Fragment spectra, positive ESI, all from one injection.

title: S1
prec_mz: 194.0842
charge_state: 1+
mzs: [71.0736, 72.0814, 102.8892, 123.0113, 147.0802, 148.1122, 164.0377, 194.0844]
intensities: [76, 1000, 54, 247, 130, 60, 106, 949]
annotation: [null, "C4H10N+", null, "C3H7O3S+ loss of C4H9N", null, null, "C5H10NO3S+ loss of C2H6", "C7H16NO3S+ precursor"]
Result: Ion formula probably C7H16NO3S+. Confidence 0.77. tR 34 s. Energy setting: 35.

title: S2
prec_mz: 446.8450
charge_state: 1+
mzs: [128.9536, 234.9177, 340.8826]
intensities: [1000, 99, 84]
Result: Likely inorganic or metal-containing ion. Confidence 0.80. tR 38 s. Energy setting: 35.

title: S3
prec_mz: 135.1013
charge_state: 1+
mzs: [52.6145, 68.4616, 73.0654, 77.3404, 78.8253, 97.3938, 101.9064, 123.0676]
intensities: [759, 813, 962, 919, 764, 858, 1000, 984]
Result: C6H15O3+; most likely C6H14O3 as [M+H]+. No structure assigned. Much of the strong signal is not assigned to this ion. tR 41 s. Energy setting: 35.

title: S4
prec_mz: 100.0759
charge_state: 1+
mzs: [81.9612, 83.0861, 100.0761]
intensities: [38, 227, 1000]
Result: Composition C5H10NO+; not identified further. This scan alone may not settle the call. tR 51 s. Energy setting: 35.

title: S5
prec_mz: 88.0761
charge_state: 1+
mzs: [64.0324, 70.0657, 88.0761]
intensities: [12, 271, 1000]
annotation: [null, "C4H8N+ loss of H2O", "C4H10NO+ precursor"]
Result: C4H10NO+; most likely C4H9NO as [M+H]+. No structure assigned. This scan alone may not settle the call. Confidence 0.90. tR 55 s. Energy setting: 35.
Structure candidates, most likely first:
2-(1-Aziridinyl)ethanol, OCCN1CC1 as [M+H]+, p=16%
Morpholine, C1COCCN1 as [M+H]+, p=6%
Diethanolamine, OCCNCCO as [M+H-H2O]+, p=5%
pyrrolidin-3-ol, OC1CCNC1 as [M+H]+, p=3%
something else, p=70%

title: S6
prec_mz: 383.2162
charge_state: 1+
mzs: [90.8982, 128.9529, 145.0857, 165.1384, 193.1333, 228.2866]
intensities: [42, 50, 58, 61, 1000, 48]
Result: Low-mass fragments fit 165.1384 C10H17N2+. Formula candidates: C19H31N2O6+ 0.50. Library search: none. tR 55 s. Energy setting: 35.

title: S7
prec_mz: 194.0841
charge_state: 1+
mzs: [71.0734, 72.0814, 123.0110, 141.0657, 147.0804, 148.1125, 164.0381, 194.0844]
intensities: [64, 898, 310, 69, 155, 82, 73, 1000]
annotation: [null, "C4H10N+", "C3H7O3S+ loss of C4H9N", null, null, null, "C5H10NO3S+ loss of C2H6", "C7H16NO3S+ precursor"]
Result: Ion formula probably C7H16NO3S+. Confidence 0.77. tR 58 s. Energy setting: 35.

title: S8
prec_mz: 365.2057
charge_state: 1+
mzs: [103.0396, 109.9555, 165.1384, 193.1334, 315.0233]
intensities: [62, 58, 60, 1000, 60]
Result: Formula candidates: C19H29N2O5+ 0.52. Top candidate: [M+H]+ of C19H28N2O5. If C19H29N2O5+: assigned ions: 193.1334 C11H17N2O+, 165.1384 C10H17N2+, 103.0396 C4H7O3+. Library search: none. tR 58 s. Energy setting: 35.

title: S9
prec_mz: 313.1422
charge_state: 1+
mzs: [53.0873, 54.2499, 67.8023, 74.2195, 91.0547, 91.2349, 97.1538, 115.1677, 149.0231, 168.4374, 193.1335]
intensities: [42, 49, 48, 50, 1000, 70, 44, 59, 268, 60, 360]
annotation: [null, null, null, null, "C7H7+", null, null, null, "C8H5O3+", null, null]
Result: [M+H]+ of C19H20O4: Benzyl butyl phthalate, CCCCOC(=O)c1ccccc1C(=O)OCc1ccccc1, or an isomer much like it. Confidence 0.98. tR 65 s. Energy setting: 35.
Structure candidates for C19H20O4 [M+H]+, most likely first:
Benzyl butyl phthalate, CCCCOC(=O)c1ccccc1C(=O)OCc1ccccc1, p=43%
something else, p=57%

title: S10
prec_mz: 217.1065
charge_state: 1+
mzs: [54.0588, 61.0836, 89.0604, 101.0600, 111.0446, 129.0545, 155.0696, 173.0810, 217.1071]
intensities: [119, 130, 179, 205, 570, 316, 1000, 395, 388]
annotation: [null, null, "C4H9O2+", "C5H9O2+", "C6H7O2+", "C6H9O3+ loss of C4H8O2", "C8H11O3+ loss of C2H6O2", "C8H13O4+ loss of C2H4O", "C10H17O5+ precursor"]
Result: [M+H]+ of C10H16O5; a weak lead is Lactone G (AA-DEG), O=C1CCCCC(=O)OCCOCCO1 or something close to it. Confidence 0.60. tR 65 s. Energy setting: 35.
Structure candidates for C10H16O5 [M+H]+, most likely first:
Lactone G (AA-DEG), O=C1CCCCC(=O)OCCOCCO1, p=30%
something else, p=70%

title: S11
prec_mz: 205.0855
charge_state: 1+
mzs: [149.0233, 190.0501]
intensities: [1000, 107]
annotation: ["C8H5O3+ loss of C4H8", null]
Result: Likely Monobutyl phthalate, CCCCOC(=O)c1ccccc1C(=O)O or a close isomer (C12H14O4, [M+H-H2O]+). Likely class: Benzene and substituted derivatives. Confidence 0.85. tR 68 s. Energy setting: 35.
Structure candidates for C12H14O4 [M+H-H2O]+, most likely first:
Monobutyl phthalate, CCCCOC(=O)c1ccccc1C(=O)O, p=40%
something else, p=60%

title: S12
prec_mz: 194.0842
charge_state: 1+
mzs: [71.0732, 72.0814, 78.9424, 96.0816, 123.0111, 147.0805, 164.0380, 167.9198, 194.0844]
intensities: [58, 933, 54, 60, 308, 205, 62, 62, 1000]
annotation: [null, "C4H10N+", null, "C6H10N+ loss of CH6O3S", "C3H7O3S+ loss of C4H9N", null, "C5H10NO3S+ loss of C2H6", null, "C7H16NO3S+ precursor"]
Result: Ion formula probably C7H16NO3S+. Confidence 0.77. tR 81 s. Energy setting: 35.

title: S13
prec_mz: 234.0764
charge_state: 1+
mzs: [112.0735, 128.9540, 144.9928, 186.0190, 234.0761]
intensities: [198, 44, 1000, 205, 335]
annotation: ["C4H11NNaO+", null, "C3H6NaO3S+ loss of C4H11NO", null, "C7H17NNaO4S+ precursor"]
Result: [M+Na]+ of C7H17NO4S; best candidate, uncertain: C[N+](C)(CCO)CCCS(=O)(=O)[O-]. Confidence 0.53. tR 85 s. Energy setting: 35.
Structure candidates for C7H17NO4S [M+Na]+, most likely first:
C[N+](C)(CCO)CCCS(=O)(=O)[O-], p=53%
something else, p=47%

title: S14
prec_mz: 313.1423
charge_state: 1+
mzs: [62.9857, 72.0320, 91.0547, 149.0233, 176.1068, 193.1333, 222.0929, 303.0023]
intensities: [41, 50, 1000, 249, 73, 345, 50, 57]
annotation: [null, null, "C7H7+", "C8H5O3+", null, null, null, null]
Result: Likely Benzyl butyl phthalate, CCCCOC(=O)c1ccccc1C(=O)OCc1ccccc1 or a close isomer (C19H20O4, [M+H]+). This scan alone may not settle the call. Confidence 0.80. tR 88 s. Energy setting: 35.
Structure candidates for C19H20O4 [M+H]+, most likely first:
Benzyl butyl phthalate, CCCCOC(=O)c1ccccc1C(=O)OCc1ccccc1, p=80%
something else, p=20%

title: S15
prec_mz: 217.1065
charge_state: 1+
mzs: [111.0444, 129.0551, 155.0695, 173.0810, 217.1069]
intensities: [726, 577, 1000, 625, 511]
annotation: ["C6H7O2+", "C6H9O3+ loss of C4H8O2", "C8H11O3+ loss of C2H6O2", "C8H13O4+ loss of C2H4O", "C10H17O5+ precursor"]
Result: Ion formula probably C10H17O5+. Confidence 0.72. tR 88 s. Energy setting: 35.

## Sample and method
Organism: Mus musculus
Instrument: Thermo Q Exactive Orbitrap
Preparation in this study: Tissue homogenized in cold 80% methanol, dried, reconstituted in 50% acetonitrile; HILIC (ZIC-pHILIC) on Vanquish UHPLC with Q Exactive, polarity switching, 13C-glucose tracing.
Sample metadata: material: placenta; genotype: wild type; method: HILIC, polarity switching, 13C-glucose tracing; chromatography: HILIC; SeQuant ZIC-HILIC (150 x 2.1mm,5um)
Dataset: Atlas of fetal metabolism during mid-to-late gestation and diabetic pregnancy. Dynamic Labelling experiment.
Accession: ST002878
